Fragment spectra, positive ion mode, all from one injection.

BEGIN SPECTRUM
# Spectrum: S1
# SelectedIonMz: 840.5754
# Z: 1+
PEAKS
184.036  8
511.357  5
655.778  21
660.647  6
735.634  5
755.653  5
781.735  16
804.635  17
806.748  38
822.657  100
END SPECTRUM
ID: Best ion formula, uncertain: C46H83NO10P+. Some main peaks are unassigned, so the spectrum may be mixed. Retention 42.7 min.

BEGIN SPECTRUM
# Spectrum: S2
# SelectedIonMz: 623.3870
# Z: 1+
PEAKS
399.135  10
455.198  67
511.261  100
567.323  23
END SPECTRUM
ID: Mass differences fit C4H8 to 567.323. Ranked ion formulas (unconfirmed): C38H56O5P+ 0.09. Retention 42.7 min.

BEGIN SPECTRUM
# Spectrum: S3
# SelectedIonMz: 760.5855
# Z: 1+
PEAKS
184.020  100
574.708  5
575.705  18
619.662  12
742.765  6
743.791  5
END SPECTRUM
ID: Best ion formula, uncertain: C42H83NO8P+. This scan alone may not settle the call. Retention 42.7 min.

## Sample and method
Source: Homo sapiens
MS platform: LTQ Orbitrap Velos
Material: primary lung fibroblasts
Method: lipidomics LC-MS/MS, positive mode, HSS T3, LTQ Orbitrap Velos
Treatment: mock infection (no virus)
Time: 36 h
Title: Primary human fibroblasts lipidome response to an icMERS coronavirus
